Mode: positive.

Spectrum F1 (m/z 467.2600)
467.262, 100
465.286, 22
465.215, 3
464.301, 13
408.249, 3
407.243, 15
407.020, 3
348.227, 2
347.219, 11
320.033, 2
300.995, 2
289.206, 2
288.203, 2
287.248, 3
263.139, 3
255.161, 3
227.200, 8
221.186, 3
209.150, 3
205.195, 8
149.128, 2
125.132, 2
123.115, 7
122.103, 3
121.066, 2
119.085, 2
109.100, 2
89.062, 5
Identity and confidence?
Best ion formula, uncertain: C23H40NaO8+. This scan alone may not settle the call. Retention time: 6.3 min.

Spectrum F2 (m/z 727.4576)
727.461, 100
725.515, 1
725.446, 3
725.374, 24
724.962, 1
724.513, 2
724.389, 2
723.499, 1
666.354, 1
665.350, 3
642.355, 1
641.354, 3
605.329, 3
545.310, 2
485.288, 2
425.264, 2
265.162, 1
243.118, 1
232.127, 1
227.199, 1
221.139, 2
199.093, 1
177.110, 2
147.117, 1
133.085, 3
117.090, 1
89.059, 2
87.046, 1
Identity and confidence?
Best ion formula, uncertain: C37H68NaO12+. This ion alone may not settle the call. Retention time: 6.4 min.

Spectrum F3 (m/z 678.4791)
678.478, 100 (C35H68NO11+ (precursor))
676.480, 4
676.440, 5
675.459, 8
675.425, 10
675.391, 10
662.461, 4
661.448, 15 (C35H65O11+)
597.318, 5
305.243, 5
292.234, 4
291.230, 21 (C19H31O2+)
276.159, 5 (C16H22NO3+)
271.146, 5 (C21H19+)
250.144, 4 (C14H20NO3+)
248.211, 10
247.207, 15
221.144, 9
210.117, 5
177.114, 12
165.093, 8
153.130, 5
134.088, 4
133.087, 34
121.065, 9 (C8H9O+)
89.059, 32 (C4H9O2+)
87.044, 18 (C4H7O2+)
85.103, 6
Identity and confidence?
Best ion formula, uncertain: C35H68NO11+. Retention time: 6.4 min.

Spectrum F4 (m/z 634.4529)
634.453, 100 (C33H64NO10+ (precursor))
632.388, 5
631.432, 9
618.427, 12
617.431, 14
557.340, 6
553.298, 8
335.262, 4
292.234, 6
291.234, 17
261.218, 7
257.225, 4 (C19H29+)
248.208, 4
247.206, 19 (C17H27O+)
209.116, 6 (C12H17O3+)
199.097, 4 (C10H15O4+)
177.114, 14
165.090, 9 (C10H13O2+)
159.125, 4
155.100, 4
149.102, 6
133.085, 25
131.069, 3 (C6H11O3+)
119.085, 4 (C9H11+)
103.039, 5 (C4H7O3+)
89.060, 42 (C4H9O2+)
87.043, 9 (C4H7O2+)
85.100, 6
Which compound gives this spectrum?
Composition C33H64NO10+; not identified further. This scan alone may not settle the call. Retention time: 6.4 min.

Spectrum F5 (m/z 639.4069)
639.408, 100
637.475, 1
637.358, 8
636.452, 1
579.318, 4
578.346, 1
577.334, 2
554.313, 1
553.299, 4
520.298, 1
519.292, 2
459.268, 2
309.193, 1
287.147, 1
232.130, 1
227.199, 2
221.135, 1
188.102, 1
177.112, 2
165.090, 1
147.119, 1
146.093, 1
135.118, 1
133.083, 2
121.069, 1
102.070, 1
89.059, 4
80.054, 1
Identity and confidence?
Composition C33H60NaO10+; not identified further. This ion alone may not settle the call. Retention time: 6.4 min.

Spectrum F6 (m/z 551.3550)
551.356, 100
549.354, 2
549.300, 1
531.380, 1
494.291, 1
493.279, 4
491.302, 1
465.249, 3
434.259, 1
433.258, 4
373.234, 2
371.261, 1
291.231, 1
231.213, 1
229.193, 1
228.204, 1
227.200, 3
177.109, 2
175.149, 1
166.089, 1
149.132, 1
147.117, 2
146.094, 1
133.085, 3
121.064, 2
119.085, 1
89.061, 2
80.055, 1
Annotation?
Best ion formula, uncertain: C29H52NaO8+. This ion alone may not settle the call. Retention time: 6.4 min.

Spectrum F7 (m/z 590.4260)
590.425, 100 (C31H60NO9+ (precursor))
588.378, 5
588.336, 8
587.970, 5
587.399, 7
574.398, 9
573.398, 45 (C31H57O9+)
533.291, 5
447.261, 8
335.257, 6
292.233, 5
291.228, 15
253.142, 6 (C14H21O4+)
248.208, 7
247.206, 19 (C17H27O+)
221.139, 7
177.115, 16
165.090, 8 (C10H13O2+)
153.082, 5
147.120, 5
147.078, 7
135.080, 5 (C9H11O+)
133.085, 26
131.069, 9 (C6H11O3+)
121.068, 12
89.060, 24
87.043, 9 (C4H7O2+)
85.101, 7 (C6H13+)
Identity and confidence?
Best ion formula, uncertain: C31H60NO9+. Retention time: 6.4 min.

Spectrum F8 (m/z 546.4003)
546.403, 100 (C29H56NO8+ (precursor))
530.375, 25
529.372, 74 (C29H53O8+)
471.297, 6
469.313, 4 (C26H45O7+)
335.262, 5
292.241, 6
291.234, 35
289.254, 6
261.219, 5
254.148, 7
248.208, 4
247.207, 20
209.117, 11 (C12H17O3+)
177.110, 14
166.089, 5
165.092, 7
149.133, 4 (C11H17+)
147.078, 5
133.086, 48
122.068, 7
121.104, 5
121.066, 12
119.085, 4 (C9H11+)
107.091, 5
89.061, 27
87.044, 11 (C4H7O2+)
85.103, 4
Best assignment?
C29H56NO8+; most likely C29H52O8 as [M+NH4]+. No structure assigned. This scan alone may not settle the call. Retention time: 6.4 min.
Ranked candidates for C29H52O8 [M+NH4]+: 37% CCCCCCCCCc1ccc(OCCOCCOCCOCCOCCOCCOCCO)cc1; 7% CC(C)CCCCCCc1ccc(OCCOCCOCCOCCOCCOCCOCCO)cc1; 4% CCCCCCCCCc1ccccc1OCCOCCOCCOCCOCCOCCOCCO; 52% other

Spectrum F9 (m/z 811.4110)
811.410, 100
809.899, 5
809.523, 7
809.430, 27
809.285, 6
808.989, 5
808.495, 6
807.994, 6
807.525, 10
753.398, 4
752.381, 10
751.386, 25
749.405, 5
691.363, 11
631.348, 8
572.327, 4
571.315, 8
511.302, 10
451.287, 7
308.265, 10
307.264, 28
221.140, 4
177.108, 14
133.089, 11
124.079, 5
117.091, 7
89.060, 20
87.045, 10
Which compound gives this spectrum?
Best ion formula, uncertain: C41H63O16+. This scan alone may not settle the call. Retention time: 6.5 min.

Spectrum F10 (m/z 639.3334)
639.332, 100 (C31H52NaO12+ (precursor))
637.353, 18
580.314, 8
579.317, 25 (C31H47O10+)
577.342, 12
520.298, 8 (C27H45NaO8+•)
519.299, 15
460.282, 7
459.267, 14
307.263, 31 (C20H35O2+)
257.230, 7
221.138, 13
210.118, 16
199.127, 15
177.113, 39
168.108, 10
166.090, 18
155.098, 7
146.096, 20
135.117, 7 (C10H15+)
133.086, 49
131.070, 7 (C6H11O3+)
124.079, 11
119.082, 6
117.091, 10 (C6H13O2+)
102.069, 10
89.060, 51 (C4H9O2+)
80.055, 15
Identity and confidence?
Best ion formula, uncertain: C31H52NaO12+. This scan alone may not settle the call. Retention time: 6.5 min.
Ranked candidates for C31H52O12 [M+Na]+: 7% CCCCCCCCCCCCCC(=O)OCC(O)CC1OC(COC(C)=O)C(OC(C)=O)C(OC(C)=O)C1OC(C)=O; 3% CCCCCC(C=CC1C(OC(C)=O)CC(OC2OC(CO)C(O)C(O)C2O)C1CCCCCCC(=O)OC)OC(C)=O (in silico); 90% other

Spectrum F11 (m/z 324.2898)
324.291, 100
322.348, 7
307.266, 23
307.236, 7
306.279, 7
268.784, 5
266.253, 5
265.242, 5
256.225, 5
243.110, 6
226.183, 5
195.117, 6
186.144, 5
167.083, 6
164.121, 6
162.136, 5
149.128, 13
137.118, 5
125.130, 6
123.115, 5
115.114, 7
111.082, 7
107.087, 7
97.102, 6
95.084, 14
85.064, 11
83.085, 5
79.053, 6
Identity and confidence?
Best ion formula, uncertain: C20H38NO2+. This scan alone may not settle the call. Retention time: 6.5 min.

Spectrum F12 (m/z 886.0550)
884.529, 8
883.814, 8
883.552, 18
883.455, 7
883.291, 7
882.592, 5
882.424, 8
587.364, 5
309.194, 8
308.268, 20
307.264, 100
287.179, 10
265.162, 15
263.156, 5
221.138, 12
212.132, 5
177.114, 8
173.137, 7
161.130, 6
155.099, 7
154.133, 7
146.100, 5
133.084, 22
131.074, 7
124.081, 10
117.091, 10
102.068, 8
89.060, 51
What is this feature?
Fragments with one fitting formula: 154.133 C8H16N3+, 117.091 C6H13O2+, 89.060 C4H9O2+. Retention time: 6.5 min.

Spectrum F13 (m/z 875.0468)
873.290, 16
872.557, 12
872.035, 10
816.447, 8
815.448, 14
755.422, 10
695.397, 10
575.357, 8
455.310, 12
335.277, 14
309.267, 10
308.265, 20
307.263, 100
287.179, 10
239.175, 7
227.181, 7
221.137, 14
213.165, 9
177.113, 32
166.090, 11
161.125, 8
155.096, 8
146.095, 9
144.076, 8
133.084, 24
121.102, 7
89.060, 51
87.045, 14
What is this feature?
Fragments with one fitting formula: 144.076 C5H10N3O2+, 121.102 C9H13+, 89.060 C4H9O2+, 87.045 C4H7O2+. Retention time: 6.5 min.

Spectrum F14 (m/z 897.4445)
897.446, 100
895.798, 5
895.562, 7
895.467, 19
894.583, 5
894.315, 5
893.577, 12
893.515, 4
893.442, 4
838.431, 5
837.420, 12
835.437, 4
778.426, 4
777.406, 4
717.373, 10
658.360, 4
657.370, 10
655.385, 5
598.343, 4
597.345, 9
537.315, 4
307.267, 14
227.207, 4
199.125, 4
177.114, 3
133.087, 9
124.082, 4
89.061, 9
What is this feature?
Best ion formula, uncertain: C43H70NaO18+. This scan alone may not settle the call. Retention time: 6.5 min.

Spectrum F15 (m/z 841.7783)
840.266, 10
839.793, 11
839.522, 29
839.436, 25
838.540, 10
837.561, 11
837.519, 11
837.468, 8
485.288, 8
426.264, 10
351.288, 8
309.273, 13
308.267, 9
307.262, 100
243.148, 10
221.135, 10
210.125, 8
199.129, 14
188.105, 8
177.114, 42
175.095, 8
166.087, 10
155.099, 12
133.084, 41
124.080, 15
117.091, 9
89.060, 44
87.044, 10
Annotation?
Fragments with one fitting formula: 89.060 C4H9O2+, 87.044 C4H7O2+. Retention time: 6.5 min.

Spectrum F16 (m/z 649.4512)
649.450, 100 (C32H66NaO11+ (precursor))
647.441, 6
646.414, 8
393.208, 6 (C16H34NaO9+)
323.847, 6
308.274, 14
307.264, 46 (C20H35O2+)
254.142, 6
247.202, 7
232.126, 6
221.139, 13
210.117, 8
199.122, 6
188.102, 10
177.112, 38
166.091, 11
161.120, 7
146.095, 8
133.086, 57
131.071, 7
124.079, 8
121.065, 6 (C8H9O+)
102.068, 13
95.088, 6
90.062, 6
89.060, 57 (C4H9O2+)
87.045, 17 (C4H7O2+)
80.056, 12
What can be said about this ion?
[M+Na]+ of C32H66O11; a weak lead is CCCCCCCCCCCCOCCOCCOCCOCCOCCOCCOCCOCCOCCOCCO or something close to it. This scan alone may not settle the call. Retention time: 6.5 min.
Ranked candidates for C32H66O11 [M+Na]+: 64% CCCCCCCCCCCCOCCOCCOCCOCCOCCOCCOCCOCCOCCOCCO; 36% other

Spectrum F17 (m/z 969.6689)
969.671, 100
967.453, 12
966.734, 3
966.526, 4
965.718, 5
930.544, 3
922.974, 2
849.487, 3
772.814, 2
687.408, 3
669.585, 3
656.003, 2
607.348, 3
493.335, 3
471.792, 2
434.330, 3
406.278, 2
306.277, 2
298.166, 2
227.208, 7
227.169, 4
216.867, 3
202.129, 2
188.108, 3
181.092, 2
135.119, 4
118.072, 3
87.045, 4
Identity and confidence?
Composition C48H98NaO17+; not identified further. This ion alone may not settle the call. Retention time: 6.5 min.

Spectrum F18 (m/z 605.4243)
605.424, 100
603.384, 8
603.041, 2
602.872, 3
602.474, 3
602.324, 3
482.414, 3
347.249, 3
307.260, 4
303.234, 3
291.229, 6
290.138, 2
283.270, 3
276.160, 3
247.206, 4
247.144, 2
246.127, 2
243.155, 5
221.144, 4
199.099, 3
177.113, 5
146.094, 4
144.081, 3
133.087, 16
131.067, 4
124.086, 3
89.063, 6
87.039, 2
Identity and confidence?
Best ion formula, uncertain: C30H62NaO10+. This scan alone may not settle the call. Retention time: 6.6 min.

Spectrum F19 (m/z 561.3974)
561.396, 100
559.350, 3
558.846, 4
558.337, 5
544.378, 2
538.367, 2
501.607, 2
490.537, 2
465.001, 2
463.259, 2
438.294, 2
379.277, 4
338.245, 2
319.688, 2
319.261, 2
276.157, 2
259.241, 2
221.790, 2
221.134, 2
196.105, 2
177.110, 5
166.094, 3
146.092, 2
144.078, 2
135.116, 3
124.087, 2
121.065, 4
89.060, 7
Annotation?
Best ion formula, uncertain: C28H58NaO9+. This scan alone may not settle the call. Retention time: 6.6 min.

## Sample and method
Organism: Homo sapiens
Mass spectrometer: maXis
Study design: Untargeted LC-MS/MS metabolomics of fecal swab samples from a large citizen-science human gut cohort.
Sample: material: feces; extract: 90% ethanol, resuspended in 50% methanol; clinical group: healthy
Project: AmericanGut3K dataset
